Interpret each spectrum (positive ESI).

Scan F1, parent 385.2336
67.055:226[C5H7+] 70.065:802[C4H8N+] 71.049:33 85.065:185[C5H9O+] 95.049:182[C6H7O+] 113.060:999[C6H9O2+] 144.102:273[C7H14NO2+] 158.118:61[C8H16NO2+] 182.117:180[C10H16NO2+] 227.175:761[C12H23N2O2+] 228.124:49 255.171:41[C13H23N2O3+] 256.154:346[C13H22NO4+] 273.181:189[C13H25N2O4+] 367.223:37 385.233:968[precursor]
Annotation?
C19H33N2O6+; most likely C19H32N2O6 as [M+H]+. No structure assigned. Class: Carboxylic acids and derivatives. tR 2.3 min.

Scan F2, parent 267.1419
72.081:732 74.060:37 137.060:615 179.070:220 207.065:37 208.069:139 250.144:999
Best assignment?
Best ion formula, uncertain: C14H20NO4+. What was isolated is the M+1 isotope of that ion. tR 0.9 min.

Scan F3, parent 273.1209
67.097:32 72.081:68[C4H10N+] 74.981:34 84.081:165[C5H10N+] 86.096:69[C5H12N+] 129.101:35[C6H13N2O+] 144.103:42[C7H14NO2+] 153.066:80[C7H9N2O2+] 158.074:36 159.027:57 171.076:103[C7H11N2O3+] 185.021:99[C9H6NaO3+ (C4H12N2 lost)] 213.122:70[C10H17N2O3+ (C3HNa lost)] 227.175:68 273.121:999[precursor]
Which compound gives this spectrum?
Best ion formula, uncertain: C13H18N2NaO3+. tR 0.6 min.

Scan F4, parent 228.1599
73.460:61 76.821:45 77.863:46 85.778:58 97.264:50 143.369:48 182.154:118[C11H20NO+ (CH2O2 lost)] 192.725:54 210.149:521[C12H20NO2+ (H2O lost)] 228.160:999[precursor]
Annotation?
Composition C12H22NO3+; not identified further. A better scan would help confirm this. tR 2.2 min.

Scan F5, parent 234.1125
74.060:223[C3H8NO+] 75.064:99 86.096:54[C5H12N+] 87.100:36 133.105:58 163.039:999[C9H7O3+ (C4H9N lost)] 188.147:60 234.112:701[precursor]
Which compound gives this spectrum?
[M+H]+ of C13H15NO3; best candidate, uncertain: 3-(3,4-dihydroxyphenyl)-1-pyrrolidin-1-ylprop-2-en-1-one, O=C(C=Cc1ccc(O)c(O)c1)N1CCCC1. A better scan would help confirm this. tR 0.6 min.
Structure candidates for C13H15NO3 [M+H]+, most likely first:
3-(3,4-dihydroxyphenyl)-1-pyrrolidin-1-ylprop-2-en-1-one, O=C(C=Cc1ccc(O)c(O)c1)N1CCCC1 (0.53)
none of these (0.47)

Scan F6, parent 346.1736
61.007:23 64.981:23 70.065:47[C4H8N+] 86.096:26[C5H12N+] 103.109:22 105.958:23 110.071:168[C5H8N3+] 120.081:44[C8H10N+] 134.097:200[C9H12N+] 156.077:146[C6H10N3O2+] 291.833:25 316.163:89[C15H23N3NaO3+ (CH2O lost)] 328.164:46 331.016:31 346.174:999[precursor]
Identity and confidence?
Best ion formula, uncertain: C16H25N3NaO4+. Another ion of the same compound would help confirm this. tR 2.4 min.

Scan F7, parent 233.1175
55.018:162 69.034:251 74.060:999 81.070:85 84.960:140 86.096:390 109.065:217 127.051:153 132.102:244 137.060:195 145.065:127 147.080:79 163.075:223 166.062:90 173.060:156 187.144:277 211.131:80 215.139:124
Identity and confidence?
Fragments with one fitting formula: 147.080 C10H11O+, 137.060 C8H9O2+, 109.065 C7H9O+, 86.096 C5H12N+, 81.070 C6H9+, 74.060 C3H8NO+, 69.034 C4H5O+. Possible markers: 86.096 (leucine or isoleucine immonium). tR 0.7 min.

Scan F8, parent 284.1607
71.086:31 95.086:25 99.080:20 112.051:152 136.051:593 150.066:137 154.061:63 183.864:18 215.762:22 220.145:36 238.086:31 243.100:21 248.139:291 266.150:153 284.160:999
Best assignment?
Mass differences fit H2O to 266.150, 2 H2O to 248.139. Ranked ion formulas (unconfirmed): C13H22N3O4+ 0.82. If right, neutral C13H21N3O4, [M+H]+. Under C13H22N3O4+: peaks explained: 266.150 C13H20N3O3+, 248.139 C13H18N3O2+, 220.145 C12H18N3O+, 154.061 C6H8N3O2+, 150.066 C7H8N3O+, 136.051 C6H6N3O+, 112.051 C4H6N3O+, 95.086 C7H11+, 71.086 C5H11+. tR 2.1 min.

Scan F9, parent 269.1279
81.070:71[C6H9+] 84.081:56[C5H10N+] 86.096:50 93.070:51[C7H9+] 95.086:90[C7H11+] 107.086:52[C8H11+] 112.050:101 119.086:69[C9H11+] 121.101:57 131.085:79[C10H11+] 134.060:210[C8H8NO+] 152.071:999[C8H10NO2+] 171.117:59[C13H15+ (C3H2N2O2 lost)] 223.075:229[C15H11O2+ (CH6N2 lost)] 233.057:53 251.069:257 251.179:64 269.128:773[precursor]
What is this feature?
Best ion formula, uncertain: C16H17N2O2+. tR 2.8 min.

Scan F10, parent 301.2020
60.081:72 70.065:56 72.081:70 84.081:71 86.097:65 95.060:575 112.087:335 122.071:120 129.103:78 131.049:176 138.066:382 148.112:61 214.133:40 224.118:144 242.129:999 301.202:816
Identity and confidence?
Mass differences fit C3H9N to 242.129. Ranked ion formulas (unconfirmed): C17H25N4O+ 0.85. If right, neutral C17H24N4O, [M+H]+. Under C17H25N4O+: fragments: 242.129 C14H16N3O+, 224.118 C14H14N3+, 148.112 C10H14N+, 138.066 C6H8N3O+, 131.049 C9H7O+, 129.103 C6H13N2O+, 122.071 C6H8N3+, 112.087 C5H10N3+, 95.060 C5H7N2+, 86.097 C5H12N+, 84.081 C5H10N+, 72.081 C4H10N+, 70.065 C4H8N+, 60.081 C3H10N+. tR 0.5 min.

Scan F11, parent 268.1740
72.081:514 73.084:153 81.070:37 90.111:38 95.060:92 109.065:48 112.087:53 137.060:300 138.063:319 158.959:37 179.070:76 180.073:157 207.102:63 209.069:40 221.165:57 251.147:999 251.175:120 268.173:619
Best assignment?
Mass differences fit NH3 to 251.147. Fragments with one fitting formula: 112.087 C5H10N3+, 72.081 C4H10N+. tR 0.9 min.

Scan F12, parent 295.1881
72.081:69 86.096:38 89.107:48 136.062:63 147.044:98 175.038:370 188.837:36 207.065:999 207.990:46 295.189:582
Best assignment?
Fragments with one fitting formula: 136.062 C5H6N5+, 72.081 C4H10N+. tR 2.2 min.

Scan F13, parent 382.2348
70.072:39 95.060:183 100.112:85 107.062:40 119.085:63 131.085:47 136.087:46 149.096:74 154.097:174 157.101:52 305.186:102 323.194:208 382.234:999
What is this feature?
Fragments with one fitting formula: 157.101 C12H13+, 154.097 C7H12N3O+, 149.096 C10H13O+, 131.085 C10H11+, 119.085 C9H11+, 100.112 C6H14N+, 95.060 C5H7N2+. tR 2.6 min.

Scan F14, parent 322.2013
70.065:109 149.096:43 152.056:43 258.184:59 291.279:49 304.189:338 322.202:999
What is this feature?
Composition C18H28NO4+; not identified further. tR 0.6 min.

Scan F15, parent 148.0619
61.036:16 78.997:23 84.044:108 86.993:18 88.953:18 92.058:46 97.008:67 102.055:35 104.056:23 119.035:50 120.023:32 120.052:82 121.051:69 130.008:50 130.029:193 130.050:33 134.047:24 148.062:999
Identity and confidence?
Mass differences fit HCN to 121.051. Fragments with one fitting formula: 130.050 C5H8NO3+, 121.051 C5H5N4+, 119.035 C5H3N4+, 102.055 C4H8NO2+, 84.044 C4H6NO+. Possible markers: 84.044 (glutamate or glutamine fragment). tR 2.5 min.

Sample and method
Source given for the study: environmental samples
Acquired on: Q Exactive
Run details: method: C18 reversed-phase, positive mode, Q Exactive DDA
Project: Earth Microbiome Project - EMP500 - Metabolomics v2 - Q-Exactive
